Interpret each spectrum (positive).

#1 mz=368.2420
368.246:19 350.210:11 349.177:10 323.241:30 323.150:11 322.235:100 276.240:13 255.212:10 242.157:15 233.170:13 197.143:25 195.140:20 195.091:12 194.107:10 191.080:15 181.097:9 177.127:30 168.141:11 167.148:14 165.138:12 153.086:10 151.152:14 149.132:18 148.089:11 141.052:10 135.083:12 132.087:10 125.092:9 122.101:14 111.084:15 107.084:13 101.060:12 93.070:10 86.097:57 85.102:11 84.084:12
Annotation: Precursor loses CH2O2 to 322.235. Fragments: 322.235 C19H32NO3+, 86.097 C5H12N+. Composition C20H34NO5+; not identified further. tR 211 s.

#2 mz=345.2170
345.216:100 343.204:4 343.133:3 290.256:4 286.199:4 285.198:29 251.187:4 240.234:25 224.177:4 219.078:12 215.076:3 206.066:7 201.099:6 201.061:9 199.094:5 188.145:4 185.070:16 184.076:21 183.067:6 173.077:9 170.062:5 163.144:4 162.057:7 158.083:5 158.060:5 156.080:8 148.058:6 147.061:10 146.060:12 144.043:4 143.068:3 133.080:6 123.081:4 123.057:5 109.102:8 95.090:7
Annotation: Precursor loses C2H4O2 to 285.198. Fragments with one fitting formula: 123.081 C8H11O+, 109.102 C8H13+. tR 215 s.

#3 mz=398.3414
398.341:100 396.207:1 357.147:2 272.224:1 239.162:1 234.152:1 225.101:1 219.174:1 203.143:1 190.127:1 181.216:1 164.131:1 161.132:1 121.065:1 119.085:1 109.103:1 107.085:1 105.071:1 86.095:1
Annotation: Main product ions: 161.132 C12H17+, 107.085 C8H11+. Best ion formula, uncertain: C27H44NO+. tR 220 s.

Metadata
Organism: Homo sapiens
Acquired on: maXis
Preparation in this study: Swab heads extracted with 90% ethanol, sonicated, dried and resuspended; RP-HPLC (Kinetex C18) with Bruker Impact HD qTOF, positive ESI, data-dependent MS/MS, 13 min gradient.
Method: RP C18 LC-MS/MS positive, maXis qTOF
Extract: 90% ethanol
Material: feces (swab extract)
Dataset: AMG 500 antibiotics 09222016
